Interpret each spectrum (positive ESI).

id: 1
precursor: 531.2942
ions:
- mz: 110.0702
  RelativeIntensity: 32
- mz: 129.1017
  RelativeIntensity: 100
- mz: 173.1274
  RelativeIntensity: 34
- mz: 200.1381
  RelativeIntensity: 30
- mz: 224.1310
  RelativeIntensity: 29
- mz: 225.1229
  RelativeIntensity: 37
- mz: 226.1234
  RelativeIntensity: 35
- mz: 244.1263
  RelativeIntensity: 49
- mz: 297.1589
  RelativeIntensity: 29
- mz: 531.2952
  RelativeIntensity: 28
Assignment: Small ions: 110.0702 C5H8N3+. Possible markers: 110.0702 (histidine immonium). No confident formula. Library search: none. Retention time: 3.0 min.

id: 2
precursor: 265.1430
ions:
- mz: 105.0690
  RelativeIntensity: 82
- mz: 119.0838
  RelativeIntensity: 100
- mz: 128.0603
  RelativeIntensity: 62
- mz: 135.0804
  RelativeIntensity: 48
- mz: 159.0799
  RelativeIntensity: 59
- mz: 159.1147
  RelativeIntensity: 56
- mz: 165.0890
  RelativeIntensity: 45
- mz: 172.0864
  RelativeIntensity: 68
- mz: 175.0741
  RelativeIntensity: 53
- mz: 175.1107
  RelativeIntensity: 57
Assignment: Small ions: 135.0804 C9H11O+, 105.0690 C8H9+. No confident formula. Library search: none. Retention time: 3.0 min.

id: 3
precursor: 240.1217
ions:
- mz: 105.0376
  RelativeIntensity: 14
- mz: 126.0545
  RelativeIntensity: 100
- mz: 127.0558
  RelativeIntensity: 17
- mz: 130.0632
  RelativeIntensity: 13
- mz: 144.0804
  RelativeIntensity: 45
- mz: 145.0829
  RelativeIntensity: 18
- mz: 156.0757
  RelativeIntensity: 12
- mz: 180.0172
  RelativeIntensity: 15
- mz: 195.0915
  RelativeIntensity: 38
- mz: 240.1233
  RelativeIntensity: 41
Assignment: No confident formula. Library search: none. Retention time: 3.1 min.

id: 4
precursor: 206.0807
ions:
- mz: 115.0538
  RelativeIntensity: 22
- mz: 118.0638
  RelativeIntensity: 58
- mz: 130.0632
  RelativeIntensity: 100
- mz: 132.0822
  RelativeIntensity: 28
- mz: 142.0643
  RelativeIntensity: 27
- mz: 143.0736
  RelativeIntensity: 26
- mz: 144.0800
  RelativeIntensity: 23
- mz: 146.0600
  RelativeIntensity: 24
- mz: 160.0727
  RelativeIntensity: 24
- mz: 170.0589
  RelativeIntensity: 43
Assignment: Best ion formula, uncertain: C11H12NO3+. This spectrum alone may not be enough to confirm it. Retention time: 3.1 min.

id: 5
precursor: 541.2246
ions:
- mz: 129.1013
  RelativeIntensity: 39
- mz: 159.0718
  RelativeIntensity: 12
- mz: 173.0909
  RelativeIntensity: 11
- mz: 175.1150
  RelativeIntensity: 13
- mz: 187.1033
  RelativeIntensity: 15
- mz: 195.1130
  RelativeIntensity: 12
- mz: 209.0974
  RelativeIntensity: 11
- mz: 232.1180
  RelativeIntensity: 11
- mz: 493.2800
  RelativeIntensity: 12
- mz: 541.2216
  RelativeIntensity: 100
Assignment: Small ions: 173.0909 C7H13N2O3+. No confident formula. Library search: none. Retention time: 3.3 min.

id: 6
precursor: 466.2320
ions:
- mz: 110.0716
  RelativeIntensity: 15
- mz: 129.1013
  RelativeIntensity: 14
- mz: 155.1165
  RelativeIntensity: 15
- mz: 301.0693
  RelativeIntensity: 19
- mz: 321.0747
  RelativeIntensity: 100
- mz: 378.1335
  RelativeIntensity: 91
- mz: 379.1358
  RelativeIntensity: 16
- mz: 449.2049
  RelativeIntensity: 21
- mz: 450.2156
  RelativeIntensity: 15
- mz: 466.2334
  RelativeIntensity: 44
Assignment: Best ion formula, uncertain: C26H32N3O5+. Confidence 0.53. Retention time: 3.3 min.
Assigned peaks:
- m/z 110.0716 C5H8N3+
- m/z 129.1013 C6H13N2O+
- m/z 155.1165 C8H15N2O+
- m/z 301.0693 C14H11N3O5+•
- m/z 321.0747 C19H13O5+ (loss of C7H19N3)
- m/z 378.1335 C22H20NO5+ (loss of C4H12N2)
- m/z 449.2049 C26H29N2O5+ (loss of NH3)
- m/z 450.2156 C26H30N2O5+•
- m/z 466.2334 precursor

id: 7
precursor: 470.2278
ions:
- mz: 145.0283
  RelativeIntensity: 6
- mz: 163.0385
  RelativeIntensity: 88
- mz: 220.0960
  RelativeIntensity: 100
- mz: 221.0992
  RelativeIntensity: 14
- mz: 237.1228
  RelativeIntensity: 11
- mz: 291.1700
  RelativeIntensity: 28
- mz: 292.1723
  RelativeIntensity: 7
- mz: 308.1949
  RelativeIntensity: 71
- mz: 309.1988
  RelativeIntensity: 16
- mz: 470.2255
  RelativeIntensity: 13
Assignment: [M+H]+ of C25H31N3O6; a weak lead is NCCCN(CCCCNC(=O)C=Cc1ccc(O)c(O)c1)C(=O)C=Cc1ccc(O)c(O)c1 or something close to it. Confidence 0.52. Retention time: 3.4 min.
Chance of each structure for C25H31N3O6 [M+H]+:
- Di-caffeoyl-spermidine, O=C(C=Cc1ccc(O)c(O)c1)NCCCCNCCCNC(=O)C=Cc1ccc(O)c(O)c1 (0.30)
- NCCCCN(CCCNC(=O)C=Cc1ccc(O)c(O)c1)C(=O)C=Cc1ccc(O)c(O)c1 (0.11)
- NCCCN(CCCCNC(=O)C=Cc1ccc(O)c(O)c1)C(=O)C=Cc1ccc(O)c(O)c1 (0.06)
- something else (0.53)
Assigned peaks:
- m/z 145.0283 C9H5O2+
- m/z 163.0385 C9H7O3+
- m/z 220.0960 C12H14NO3+
- m/z 237.1228 C12H17N2O3+
- m/z 291.1700 C16H23N2O3+ (loss of C9H9NO3)
- m/z 308.1949 C16H26N3O3+ (loss of C9H6O3)
- m/z 470.2255 precursor

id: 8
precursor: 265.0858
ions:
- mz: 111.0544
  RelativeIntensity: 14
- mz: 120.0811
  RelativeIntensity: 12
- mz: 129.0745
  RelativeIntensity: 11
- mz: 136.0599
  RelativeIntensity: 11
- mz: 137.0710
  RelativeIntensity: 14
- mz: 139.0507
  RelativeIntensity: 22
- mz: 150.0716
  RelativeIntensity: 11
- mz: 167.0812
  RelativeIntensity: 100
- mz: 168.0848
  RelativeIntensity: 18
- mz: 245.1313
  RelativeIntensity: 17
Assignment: Small ions: 120.0811 C8H10N+, 111.0544 C5H7N2O+. No confident formula. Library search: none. Retention time: 3.4 min.

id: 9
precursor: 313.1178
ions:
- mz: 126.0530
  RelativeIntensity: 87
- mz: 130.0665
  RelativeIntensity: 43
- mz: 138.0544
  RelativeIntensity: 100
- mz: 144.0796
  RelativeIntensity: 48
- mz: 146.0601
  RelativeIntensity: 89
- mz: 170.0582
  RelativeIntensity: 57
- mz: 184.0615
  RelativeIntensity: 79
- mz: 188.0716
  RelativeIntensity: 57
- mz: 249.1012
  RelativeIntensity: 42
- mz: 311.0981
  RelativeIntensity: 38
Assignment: Best ion formula, uncertain: C17H17N2O4+. This scan alone may not settle the call. Retention time: 3.5 min.

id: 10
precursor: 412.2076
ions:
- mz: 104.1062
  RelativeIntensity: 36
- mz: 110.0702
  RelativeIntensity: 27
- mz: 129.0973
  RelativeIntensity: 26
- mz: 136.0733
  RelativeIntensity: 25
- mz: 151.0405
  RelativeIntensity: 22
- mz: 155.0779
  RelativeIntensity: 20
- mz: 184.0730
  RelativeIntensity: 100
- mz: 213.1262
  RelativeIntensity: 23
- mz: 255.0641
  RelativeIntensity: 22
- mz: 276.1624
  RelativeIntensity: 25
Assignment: Small ions: 110.0702 C5H8N3+, 104.1062 C5H14NO+. Possible markers: 110.0702 (histidine immonium), 104.1062 (choline). No confident formula. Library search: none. Retention time: 3.5 min.

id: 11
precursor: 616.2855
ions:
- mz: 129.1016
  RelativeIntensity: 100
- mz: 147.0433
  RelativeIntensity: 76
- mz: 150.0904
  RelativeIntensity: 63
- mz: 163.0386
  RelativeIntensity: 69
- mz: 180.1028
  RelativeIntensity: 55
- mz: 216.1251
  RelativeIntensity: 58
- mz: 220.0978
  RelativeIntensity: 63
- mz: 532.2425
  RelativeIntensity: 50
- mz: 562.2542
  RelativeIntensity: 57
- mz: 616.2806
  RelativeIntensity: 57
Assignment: C31H42N3O10+; most likely C31H41N3O10 as [M+H]+. No structure assigned. This scan alone may not settle the call. Confidence 0.79. Retention time: 3.5 min.
Assigned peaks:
- m/z 129.1016 C6H13N2O+
- m/z 147.0433 C9H7O2+
- m/z 150.0904 C9H12NO+
- m/z 163.0386 C9H7O3+
- m/z 216.1251 C13H16N2O+•
- m/z 220.0978 C15H12N2+•
- m/z 532.2425 C30H34N3O6+ (loss of CH8O4)
- m/z 562.2542 C31H36N3O7+ (loss of 3 H2O)
- m/z 616.2806 precursor

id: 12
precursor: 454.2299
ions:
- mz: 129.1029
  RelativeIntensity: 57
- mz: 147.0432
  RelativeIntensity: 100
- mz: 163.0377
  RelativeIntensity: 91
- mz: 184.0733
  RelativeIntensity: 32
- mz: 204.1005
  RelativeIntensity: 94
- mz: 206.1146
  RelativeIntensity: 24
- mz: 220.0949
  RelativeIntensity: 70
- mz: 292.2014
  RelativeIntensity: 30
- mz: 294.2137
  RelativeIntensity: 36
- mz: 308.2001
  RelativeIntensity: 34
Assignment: Small ions: 129.1029 C6H13N2O+. No confident formula. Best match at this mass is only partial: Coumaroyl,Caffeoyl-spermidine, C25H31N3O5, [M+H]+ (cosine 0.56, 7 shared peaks). Retention time: 3.5 min.

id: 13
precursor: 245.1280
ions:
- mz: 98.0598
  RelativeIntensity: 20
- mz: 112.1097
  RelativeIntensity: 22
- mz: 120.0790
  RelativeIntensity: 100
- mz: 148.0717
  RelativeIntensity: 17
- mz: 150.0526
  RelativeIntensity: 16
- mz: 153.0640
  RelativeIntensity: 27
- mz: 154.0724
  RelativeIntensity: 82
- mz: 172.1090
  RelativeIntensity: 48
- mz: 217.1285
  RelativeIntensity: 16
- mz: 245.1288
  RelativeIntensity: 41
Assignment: C14H17N2O2+; most likely C14H16N2O2 as [M+H]+. No structure assigned. Much of the strong signal is not assigned to this ion. Retention time: 3.7 min.

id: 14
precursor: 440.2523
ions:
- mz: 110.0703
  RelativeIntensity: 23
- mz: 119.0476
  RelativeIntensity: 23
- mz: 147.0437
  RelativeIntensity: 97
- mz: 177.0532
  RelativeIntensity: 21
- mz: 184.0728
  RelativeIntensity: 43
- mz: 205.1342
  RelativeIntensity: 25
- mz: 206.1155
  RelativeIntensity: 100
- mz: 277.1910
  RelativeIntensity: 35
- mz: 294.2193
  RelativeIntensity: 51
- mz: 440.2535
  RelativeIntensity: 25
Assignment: Small ions: 110.0703 C5H8N3+. Possible markers: 110.0703 (histidine immonium). No confident formula. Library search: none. Retention time: 3.7 min.

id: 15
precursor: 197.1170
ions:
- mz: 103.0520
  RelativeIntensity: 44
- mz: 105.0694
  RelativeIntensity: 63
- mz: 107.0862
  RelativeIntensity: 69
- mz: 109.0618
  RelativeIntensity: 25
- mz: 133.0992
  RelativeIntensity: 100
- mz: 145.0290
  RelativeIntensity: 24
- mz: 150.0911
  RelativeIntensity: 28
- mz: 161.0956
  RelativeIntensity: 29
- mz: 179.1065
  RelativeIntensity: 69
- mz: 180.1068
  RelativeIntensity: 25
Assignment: Ion formula C11H17O3+; adduct and structure open. Much of the strong signal is not assigned to this ion. Retention time: 3.7 min.

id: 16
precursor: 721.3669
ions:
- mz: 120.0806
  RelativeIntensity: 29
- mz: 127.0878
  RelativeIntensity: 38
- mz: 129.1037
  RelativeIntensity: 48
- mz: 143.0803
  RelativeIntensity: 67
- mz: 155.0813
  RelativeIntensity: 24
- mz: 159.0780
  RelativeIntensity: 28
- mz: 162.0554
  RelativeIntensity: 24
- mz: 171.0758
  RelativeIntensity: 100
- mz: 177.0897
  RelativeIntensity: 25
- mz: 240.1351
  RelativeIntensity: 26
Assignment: Small ions: 120.0806 C8H10N+. Possible markers: 120.0806 (phenylalanine immonium). No confident formula. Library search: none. Retention time: 3.8 min.

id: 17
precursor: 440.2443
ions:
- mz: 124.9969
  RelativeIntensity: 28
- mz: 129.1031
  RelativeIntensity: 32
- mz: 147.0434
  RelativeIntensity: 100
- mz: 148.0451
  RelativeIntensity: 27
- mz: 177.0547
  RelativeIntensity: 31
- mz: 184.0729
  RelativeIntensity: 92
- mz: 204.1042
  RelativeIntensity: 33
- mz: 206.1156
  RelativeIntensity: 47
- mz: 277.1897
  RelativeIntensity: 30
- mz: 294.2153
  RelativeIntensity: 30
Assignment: No confident formula. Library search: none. Retention time: 3.8 min.

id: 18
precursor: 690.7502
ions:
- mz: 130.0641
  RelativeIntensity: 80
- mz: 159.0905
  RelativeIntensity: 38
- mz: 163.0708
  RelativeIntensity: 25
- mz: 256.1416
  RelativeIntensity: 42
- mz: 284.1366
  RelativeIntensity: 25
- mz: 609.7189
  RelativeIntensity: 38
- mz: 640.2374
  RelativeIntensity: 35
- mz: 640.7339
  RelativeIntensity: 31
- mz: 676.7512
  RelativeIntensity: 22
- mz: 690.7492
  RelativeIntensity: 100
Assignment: Small ions: 159.0905 C10H11N2+, 130.0641 C9H8N+. Possible markers: 159.0905 (tryptophan immonium), 130.0641 (indole methylene). No confident formula. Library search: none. Retention time: 3.8 min.

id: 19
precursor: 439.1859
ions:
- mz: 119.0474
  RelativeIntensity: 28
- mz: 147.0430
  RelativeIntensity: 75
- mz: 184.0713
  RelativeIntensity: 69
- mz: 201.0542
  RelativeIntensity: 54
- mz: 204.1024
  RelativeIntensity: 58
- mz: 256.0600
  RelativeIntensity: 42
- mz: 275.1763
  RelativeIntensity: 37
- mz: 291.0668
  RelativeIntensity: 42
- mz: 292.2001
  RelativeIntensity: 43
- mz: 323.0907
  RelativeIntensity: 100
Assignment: Formula candidates: C16H31N4O8S+ (96% of fragment height). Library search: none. Retention time: 3.8 min.

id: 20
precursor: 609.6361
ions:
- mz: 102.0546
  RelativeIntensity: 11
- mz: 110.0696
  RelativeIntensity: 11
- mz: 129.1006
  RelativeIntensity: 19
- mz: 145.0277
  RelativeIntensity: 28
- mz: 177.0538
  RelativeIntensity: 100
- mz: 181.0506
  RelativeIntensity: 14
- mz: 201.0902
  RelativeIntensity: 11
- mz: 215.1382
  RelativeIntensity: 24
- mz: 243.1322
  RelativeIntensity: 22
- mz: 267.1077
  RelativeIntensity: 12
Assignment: Small ions: 102.0546 C4H8NO2+. No confident formula. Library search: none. Retention time: 4.2 min.

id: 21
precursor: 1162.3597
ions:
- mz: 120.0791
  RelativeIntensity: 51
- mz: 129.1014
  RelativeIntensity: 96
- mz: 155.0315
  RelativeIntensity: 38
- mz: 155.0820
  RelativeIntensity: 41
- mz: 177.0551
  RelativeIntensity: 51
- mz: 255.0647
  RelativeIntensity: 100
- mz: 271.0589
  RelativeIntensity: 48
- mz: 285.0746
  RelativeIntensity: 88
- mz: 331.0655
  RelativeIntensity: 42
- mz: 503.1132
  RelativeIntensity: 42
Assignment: No confident formula. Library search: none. Retention time: 4.2 min.

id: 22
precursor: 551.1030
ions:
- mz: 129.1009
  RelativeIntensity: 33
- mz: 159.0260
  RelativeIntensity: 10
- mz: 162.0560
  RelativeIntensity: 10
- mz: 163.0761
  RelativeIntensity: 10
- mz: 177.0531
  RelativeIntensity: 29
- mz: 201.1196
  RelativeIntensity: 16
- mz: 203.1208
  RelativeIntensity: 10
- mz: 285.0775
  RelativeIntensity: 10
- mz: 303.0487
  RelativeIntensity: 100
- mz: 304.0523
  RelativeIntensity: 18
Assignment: No confident formula. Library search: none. Retention time: 4.2 min.

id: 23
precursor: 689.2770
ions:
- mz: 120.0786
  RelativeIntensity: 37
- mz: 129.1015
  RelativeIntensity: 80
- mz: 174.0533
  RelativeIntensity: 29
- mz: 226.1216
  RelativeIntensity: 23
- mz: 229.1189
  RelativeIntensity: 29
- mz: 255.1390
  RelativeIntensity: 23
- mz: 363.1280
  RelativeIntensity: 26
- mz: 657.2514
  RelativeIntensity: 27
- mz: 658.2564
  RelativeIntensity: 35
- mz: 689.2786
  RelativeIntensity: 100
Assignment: C34H42N4NaO10+; most likely C34H42N4O10 as [M+Na]+. No structure assigned. Likely class: Tetrapyrroles and derivatives. Another ion of the same compound would help confirm this. Confidence 0.83. Retention time: 4.4 min.
Assigned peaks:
- m/z 120.0786 C6H11NNa+
- m/z 129.1015 C6H13N2O+
- m/z 226.1216 C15H16NO+
- m/z 657.2514 C33H38N4NaO9+ (loss of CH4O)
- m/z 658.2564 C33H39N4NaO9+•
- m/z 689.2786 precursor

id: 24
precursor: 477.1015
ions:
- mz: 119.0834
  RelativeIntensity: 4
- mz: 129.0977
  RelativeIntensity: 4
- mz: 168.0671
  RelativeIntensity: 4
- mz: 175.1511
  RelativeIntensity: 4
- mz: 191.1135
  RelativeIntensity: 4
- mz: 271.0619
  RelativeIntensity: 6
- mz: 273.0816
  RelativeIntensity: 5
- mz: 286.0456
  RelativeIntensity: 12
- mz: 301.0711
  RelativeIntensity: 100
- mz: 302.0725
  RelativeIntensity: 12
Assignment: C22H21O12+; most likely C22H20O12 as [M+H]+. No structure assigned. Likely class: Flavonoids. Confidence 0.78. Retention time: 4.5 min.
Chance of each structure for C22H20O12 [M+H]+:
- COc1ccc(-c2cc(=O)c3c(O)cc(O)cc3o2)cc1OC1OC(C(=O)O)C(O)C(O)C1O (0.05)
- Diosmetin 7-glucuronide, COc1ccc(-c2cc(=O)c3c(O)cc(OC4OC(C(=O)O)C(O)C(O)C4O)cc3o2)cc1O (0.04)
- Chrysoeriol glucuronide, COc1cc(-c2cc(=O)c3c(O)cc(OC4OC(C(=O)O)C(O)C(O)C4O)cc3o2)ccc1O (0.04)
- something else (0.87)
Assigned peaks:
- m/z 286.0456 C15H10O6+•
- m/z 301.0711 C16H13O6+ (loss of C6H8O6)

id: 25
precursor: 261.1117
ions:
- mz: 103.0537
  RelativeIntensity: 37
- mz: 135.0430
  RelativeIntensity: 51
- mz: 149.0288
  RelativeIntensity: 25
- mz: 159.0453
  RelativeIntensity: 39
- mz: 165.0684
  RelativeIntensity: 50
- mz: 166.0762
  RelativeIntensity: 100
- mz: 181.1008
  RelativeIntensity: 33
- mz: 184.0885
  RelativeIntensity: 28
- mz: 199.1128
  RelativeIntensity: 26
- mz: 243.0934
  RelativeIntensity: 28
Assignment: Small ions: 103.0537 C8H7+. No confident formula. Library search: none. Retention time: 4.6 min.

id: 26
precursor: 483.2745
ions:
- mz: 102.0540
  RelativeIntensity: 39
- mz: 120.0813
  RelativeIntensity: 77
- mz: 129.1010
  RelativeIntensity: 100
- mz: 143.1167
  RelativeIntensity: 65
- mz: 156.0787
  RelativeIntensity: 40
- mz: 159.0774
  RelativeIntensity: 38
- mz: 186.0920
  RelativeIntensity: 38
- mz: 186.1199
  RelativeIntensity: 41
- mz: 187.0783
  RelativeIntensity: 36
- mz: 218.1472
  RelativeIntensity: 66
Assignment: Small ions: 120.0813 C8H10N+, 102.0540 C4H8NO2+. Possible markers: 120.0813 (phenylalanine immonium). No confident formula. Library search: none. Retention time: 4.7 min.

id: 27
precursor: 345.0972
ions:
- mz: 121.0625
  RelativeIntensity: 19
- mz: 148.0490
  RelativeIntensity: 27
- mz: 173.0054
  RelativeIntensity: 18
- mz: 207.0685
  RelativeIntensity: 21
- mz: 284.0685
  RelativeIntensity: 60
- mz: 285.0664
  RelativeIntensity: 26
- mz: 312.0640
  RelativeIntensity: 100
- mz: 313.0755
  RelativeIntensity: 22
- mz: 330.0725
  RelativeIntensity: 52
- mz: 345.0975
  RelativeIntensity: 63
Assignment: C18H17O7+; most likely C18H16O7 as [M+H]+. No structure assigned. Retention time: 4.9 min.

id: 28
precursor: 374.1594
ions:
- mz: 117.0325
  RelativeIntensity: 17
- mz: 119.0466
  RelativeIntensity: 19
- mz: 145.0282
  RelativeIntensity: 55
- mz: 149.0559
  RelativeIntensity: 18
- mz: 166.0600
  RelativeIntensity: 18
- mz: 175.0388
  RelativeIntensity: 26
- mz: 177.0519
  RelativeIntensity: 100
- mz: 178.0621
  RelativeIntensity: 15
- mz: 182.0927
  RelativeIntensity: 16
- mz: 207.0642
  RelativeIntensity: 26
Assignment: Ion formula C20H24NO6+; adduct and structure open. Retention time: 5.0 min.

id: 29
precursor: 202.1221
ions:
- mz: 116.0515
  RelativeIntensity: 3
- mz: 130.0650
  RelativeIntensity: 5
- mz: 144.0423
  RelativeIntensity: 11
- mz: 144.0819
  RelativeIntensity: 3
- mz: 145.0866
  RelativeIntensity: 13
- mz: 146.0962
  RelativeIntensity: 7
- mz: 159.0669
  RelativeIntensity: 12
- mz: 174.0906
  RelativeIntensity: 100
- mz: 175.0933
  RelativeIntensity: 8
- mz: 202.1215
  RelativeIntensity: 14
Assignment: C13H16NO+; most likely C13H15NO as [M+H]+. No structure assigned. This scan alone may not settle the call. Confidence 0.76. Retention time: 5.0 min.
Chance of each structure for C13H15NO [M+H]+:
- 6-ethoxy-2,4-dimethylquinoline, CCOc1ccc2nc(C)cc(C)c2c1 (0.16)
- something else (0.84)
Assigned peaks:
- m/z 130.0650 C9H8N+ (loss of C4H8O)
- m/z 146.0962 C10H12N+ (loss of C3H4O)
- m/z 159.0669 C10H9NO+•
- m/z 174.0906 C11H12NO+ (loss of C2H4)
- m/z 202.1215 precursor

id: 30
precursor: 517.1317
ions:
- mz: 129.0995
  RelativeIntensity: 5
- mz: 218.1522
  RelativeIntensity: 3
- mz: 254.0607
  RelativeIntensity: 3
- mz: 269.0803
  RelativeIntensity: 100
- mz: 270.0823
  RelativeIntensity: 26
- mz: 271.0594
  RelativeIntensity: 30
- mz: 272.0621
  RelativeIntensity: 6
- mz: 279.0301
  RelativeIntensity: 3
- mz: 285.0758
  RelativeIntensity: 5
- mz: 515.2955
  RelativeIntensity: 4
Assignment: [M+H]+ of C25H24O12; a weak lead is 6'-Malonyl Ononin, COc1ccc(-c2coc3cc(OC4OC(COC(=O)CC(=O)O)C(O)C(O)C4O)ccc3c2=O)cc1 or something close to it. Confidence 0.53. Retention time: 5.1 min.
Chance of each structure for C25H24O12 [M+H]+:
- 6'-Malonyl Ononin, COc1ccc(-c2coc3cc(OC4OC(COC(=O)CC(=O)O)C(O)C(O)C4O)ccc3c2=O)cc1 (0.53)
- something else (0.47)
Assigned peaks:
- m/z 269.0803 C16H13O4+
- m/z 271.0594 C15H11O5+
- m/z 285.0758 C16H13O5+

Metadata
Organism listed for the study: Mus musculus
Mass spectrometer: maXis
Preparation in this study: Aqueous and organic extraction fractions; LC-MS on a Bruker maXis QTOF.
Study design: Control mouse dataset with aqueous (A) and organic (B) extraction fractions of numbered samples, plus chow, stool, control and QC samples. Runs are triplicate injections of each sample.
This injection: material: chow diet; extract: aqueous
Dataset: Mouse dataset
MassIVE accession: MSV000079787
